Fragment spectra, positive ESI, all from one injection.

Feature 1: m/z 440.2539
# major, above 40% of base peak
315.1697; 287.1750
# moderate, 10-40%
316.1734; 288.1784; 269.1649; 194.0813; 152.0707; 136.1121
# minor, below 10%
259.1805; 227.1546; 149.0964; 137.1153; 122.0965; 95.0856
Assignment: Tentative composition C25H34N3O4+. This spectrum alone may not be enough to confirm it. Retention 4.4 min.
Peak formulas, by exact mass: 122.0965 C8H12N+; 136.1121 C9H14N+; 152.0707 C8H10NO2+; 194.0813 C10H12NO3+; 227.1546 C15H19N2+; 269.1649 C17H21N2O+ loss of C8H13NO3; 287.1750 C17H23N2O2+ loss of C8H11NO2; 315.1697 C18H23N2O3+ loss of C7H11NO

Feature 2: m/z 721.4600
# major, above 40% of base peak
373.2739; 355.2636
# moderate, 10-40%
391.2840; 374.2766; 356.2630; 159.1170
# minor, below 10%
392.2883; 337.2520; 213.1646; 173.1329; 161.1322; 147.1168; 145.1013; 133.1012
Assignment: Low-mass fragments fit 173.1329 C13H17+, 161.1322 C12H17+, 159.1170 C12H15+, 147.1168 C11H15+, 145.1013 C11H13+, 133.1012 C10H13+. No formula scored well. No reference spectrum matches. Retention 4.6 min.

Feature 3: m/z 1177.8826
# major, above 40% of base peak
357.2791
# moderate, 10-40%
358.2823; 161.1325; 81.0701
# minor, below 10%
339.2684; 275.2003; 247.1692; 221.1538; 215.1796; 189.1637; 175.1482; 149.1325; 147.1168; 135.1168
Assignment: Low-mass fragments fit 161.1325 C12H17+, 135.1168 C10H15+, 81.0701 C6H9+. No formula scored well. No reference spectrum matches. Retention 4.4 min.

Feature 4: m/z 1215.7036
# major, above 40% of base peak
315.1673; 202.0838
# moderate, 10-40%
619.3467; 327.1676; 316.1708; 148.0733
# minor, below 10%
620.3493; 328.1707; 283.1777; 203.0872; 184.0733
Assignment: Tentative composition C66H96N8NaO12+. Retention 4.5 min.
Peak formulas, by exact mass: 148.0733 C7H11NNaO+
Chance of each structure for C33H48N4O6 [2M+Na]+: Stercobilinogen, CCC1C(=O)NC(Cc2[nH]c(Cc3[nH]c(CC4NC(=O)C(C)C4CC)c(C)c3CCC(=O)O)c(CCC(=O)O)c2C)C1C: 30%; none of these: 70%

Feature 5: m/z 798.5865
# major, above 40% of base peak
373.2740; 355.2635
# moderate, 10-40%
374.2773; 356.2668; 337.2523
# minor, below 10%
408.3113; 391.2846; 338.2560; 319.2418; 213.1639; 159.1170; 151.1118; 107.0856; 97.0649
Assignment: Tentatively 7alpha-hydroxy-3-oxo-5beta-cholan-24-oate, CC(CCC(=O)O)C1CCC2C3C(O)CC4CC(=O)CCC4(C)C3CCC12C or a related isomer (C24H38O4, [2M+NH4]+). Likely class: Steroids and steroid derivatives. This ion alone may not settle the call. Retention 4.6 min.
Peak formulas, by exact mass: 97.0649 C6H9O+; 151.1118 C10H15O+; 159.1170 C12H15+; 319.2418 C24H31+; 337.2523 C24H33O+; 355.2635 C24H35O2+; 373.2740 C24H37O3+; 408.3113 C24H42NO4+

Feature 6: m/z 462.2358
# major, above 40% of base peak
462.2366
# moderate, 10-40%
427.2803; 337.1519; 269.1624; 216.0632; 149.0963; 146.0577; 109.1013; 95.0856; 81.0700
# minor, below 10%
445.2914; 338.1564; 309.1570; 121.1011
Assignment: Low-mass fragments fit 121.1011 C9H13+, 109.1013 C8H13+, 95.0856 C7H11+, 81.0700 C6H9+. No formula scored well. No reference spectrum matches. Retention 4.4 min.

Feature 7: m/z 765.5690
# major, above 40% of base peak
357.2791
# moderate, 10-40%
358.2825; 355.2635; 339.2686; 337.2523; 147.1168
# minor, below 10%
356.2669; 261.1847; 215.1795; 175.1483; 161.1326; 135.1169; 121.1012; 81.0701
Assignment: Tentatively CC(CCC(=O)OC1CCC2(C)C(C1)CC(O)C1C2CCC2(C)C(C(C)CCC(=O)O)CCC12)C1CCC2C3C(=O)CC4CC(O)CCC4(C)C3CCC12C or a related isomer (C48H76O7, [M+H]+). A better scan would help confirm this. Retention 4.6 min.
Peak formulas, by exact mass: 81.0701 C6H9+; 121.1012 C9H13+; 135.1169 C10H15+; 147.1168 C11H15+; 161.1326 C12H17+; 175.1483 C13H19+; 215.1795 C16H23+; 261.1847 C17H25O2+; 337.2523 C24H33O+; 339.2686 C24H35O+; 355.2635 C24H35O2+; 357.2791 C24H37O2+
Chance of each structure: CC(CCC(=O)OC1CCC2(C)C(C1)CC(O)C1C2CCC2(C)C(C(C)CCC(=O)O)CCC12)C1CCC2C3C(=O)CC4CC(O)CCC4(C)C3CCC12C as [M+H]+: 22%; CC(CCC(=O)O)C1CCC2C3C(O)CC4CC(OC(=O)CCC(C)C5CCC6C7C(O)CC8CC(O)CCC8(C)C7CC(O)C56C)CCC4(C)C3CCC12C as [M+H-H2O]+: 7%; CC(CCC(=O)OC1CCC2(C)C(CCC3C2CC(O)C2(C)C(C(C)CCC(=O)O)CCC32)C1)C1CCC2C3CCC4CC(O)CCC4(C)C3CC(=O)C12C as [M+H]+: 4%; none of these: 67%

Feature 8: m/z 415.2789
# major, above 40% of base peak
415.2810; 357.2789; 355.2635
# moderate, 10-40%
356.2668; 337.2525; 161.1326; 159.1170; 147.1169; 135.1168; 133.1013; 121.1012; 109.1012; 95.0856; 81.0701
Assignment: [M+Na]+ of C24H40O4; probably ChenoDeoxyCholic acid, CC(CCC(=O)O)C1CCC2C3C(O)CC4CC(O)CCC4(C)C3CCC12C or a near isomer. Likely class: Steroids and steroid derivatives. Retention 4.7 min.
Peak formulas, by exact mass: 81.0701 C6H9+; 95.0856 C7H11+; 109.1012 C8H13+; 121.1012 C9H13+; 133.1013 C10H13+; 135.1168 C10H15+; 147.1169 C11H15+; 159.1170 C12H15+; 161.1326 C12H17+; 337.2525 C24H33O+ loss of H7NaO3; 355.2635 C24H35O2+ loss of H5NaO2; 357.2789 C24H37O2+ loss of H3NaO2; 415.2810 precursor

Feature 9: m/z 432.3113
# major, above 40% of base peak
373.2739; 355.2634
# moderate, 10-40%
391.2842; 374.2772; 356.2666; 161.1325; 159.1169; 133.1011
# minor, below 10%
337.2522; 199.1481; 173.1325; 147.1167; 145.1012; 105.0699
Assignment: Tentative composition C26H42NO4+. This ion alone may not settle the call. Retention 4.5 min.
Peak formulas, by exact mass: 105.0699 C8H9+; 133.1011 C10H13+; 145.1012 C11H13+; 147.1167 C11H15+; 159.1169 C12H15+; 161.1325 C12H17+; 173.1325 C13H17+; 199.1481 C15H19+; 337.2522 C24H33O+ loss of C2H9NO3; 355.2634 C24H35O2+ loss of C2H7NO2; 373.2739 C24H37O3+ loss of C2H5NO; 391.2842 C24H39O4+ loss of C2H3N

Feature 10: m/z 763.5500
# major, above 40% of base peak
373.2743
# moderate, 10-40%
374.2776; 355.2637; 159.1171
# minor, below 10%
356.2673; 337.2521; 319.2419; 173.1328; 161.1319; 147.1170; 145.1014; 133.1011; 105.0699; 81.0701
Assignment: Low-mass fragments fit 159.1171 C12H15+, 133.1011 C10H13+, 105.0699 C8H9+. No formula scored well. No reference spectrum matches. Retention 4.6 min.

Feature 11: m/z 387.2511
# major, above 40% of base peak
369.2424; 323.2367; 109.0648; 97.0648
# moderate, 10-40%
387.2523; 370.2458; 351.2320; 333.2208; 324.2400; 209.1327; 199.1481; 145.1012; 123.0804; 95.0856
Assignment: Tentatively 3,12-Dioxochol-4-en-24-oic Acid, CC(CCC(=O)O)C1CCC2C3CCC4=CC(=O)CCC4(C)C3CC(=O)C12C or a related isomer (C24H34O4, [M+H]+). Likely class: Steroids and steroid derivatives. Retention 4.4 min.
Peak formulas, by exact mass: 95.0856 C7H11+; 97.0648 C6H9O+; 109.0648 C7H9O+; 123.0804 C8H11O+; 145.1012 C11H13+; 199.1481 C15H19+ loss of C9H16O4; 209.1327 C16H17+ loss of C8H18O4; 323.2367 C23H31O+ loss of CH2O2 + H2O; 333.2208 C24H29O+ loss of 3 H2O; 351.2320 C24H31O2+ loss of 2 H2O; 369.2424 C24H33O3+ loss of H2O; 387.2523 precursor
Chance of each structure for C24H34O4 [M+H]+: 3,12-Dioxochol-4-en-24-oic Acid, CC(CCC(=O)O)C1CCC2C3CCC4=CC(=O)CCC4(C)C3CC(=O)C12C: 40%; CC12CCC(=O)C=C1CCC1C2CCC2(C)C1C1CCC1C2(O)CCC(=O)O: 3%; none of these: 57%

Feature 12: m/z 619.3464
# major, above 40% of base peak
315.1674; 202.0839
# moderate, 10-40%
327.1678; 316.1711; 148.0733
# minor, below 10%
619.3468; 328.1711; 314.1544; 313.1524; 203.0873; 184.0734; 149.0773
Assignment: [M+Na]+ of C33H48N4O6, probably Stercobilinogen, CCC1C(=O)NC(Cc2[nH]c(Cc3[nH]c(CC4NC(=O)C(C)C4CC)c(C)c3CCC(=O)O)c(CCC(=O)O)c2C)C1C. Retention 4.5 min.
Peak formulas, by exact mass: 148.0733 C7H11NNaO+; 202.0839 C10H13NNaO2+; 619.3468 precursor
Chance of each structure for C33H48N4O6 [M+Na]+: Stercobilinogen, CCC1C(=O)NC(Cc2[nH]c(Cc3[nH]c(CC4NC(=O)C(C)C4CC)c(C)c3CCC(=O)O)c(CCC(=O)O)c2C)C1C: 77%; none of these: 23%

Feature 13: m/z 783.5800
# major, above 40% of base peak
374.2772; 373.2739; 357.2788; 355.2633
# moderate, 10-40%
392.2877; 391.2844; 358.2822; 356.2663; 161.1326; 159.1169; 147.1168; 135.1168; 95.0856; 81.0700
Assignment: Tentative composition C48H79O8+. A better scan would help confirm this. Retention 4.5 min.
Peak formulas, by exact mass: 81.0700 C6H9+; 95.0856 C7H11+; 135.1168 C10H15+; 147.1168 C11H15+; 159.1169 C12H15+; 161.1326 C12H17+; 355.2633 C24H35O2+; 357.2788 C24H37O2+; 373.2739 C24H37O3+; 391.2844 C24H39O4+

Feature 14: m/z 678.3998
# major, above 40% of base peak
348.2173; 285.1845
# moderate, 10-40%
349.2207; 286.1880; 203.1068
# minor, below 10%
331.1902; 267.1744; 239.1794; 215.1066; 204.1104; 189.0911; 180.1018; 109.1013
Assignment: Tentative composition C40H56NO8+. This ion alone may not settle the call. Retention 4.5 min.
Peak formulas, by exact mass: 109.1013 C8H13+; 203.1068 C13H15O2+; 285.1845 C19H25O2+; 331.1902 C20H27O4+; 348.2173 C20H30NO4+

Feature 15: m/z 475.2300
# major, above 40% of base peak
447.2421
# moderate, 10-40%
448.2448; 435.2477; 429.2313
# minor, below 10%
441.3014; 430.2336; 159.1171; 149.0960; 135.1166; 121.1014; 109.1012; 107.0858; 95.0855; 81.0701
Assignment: Low-mass fragments fit 159.1171 C12H15+, 121.1014 C9H13+, 109.1012 C8H13+, 107.0858 C8H11+, 95.0855 C7H11+, 81.0701 C6H9+. No formula scored well. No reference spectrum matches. Retention 4.6 min.

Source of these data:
Organism: Rattus norvegicus
Acquired on: Q Exactive
Sample: material: feces
Title: ONR RatStudy
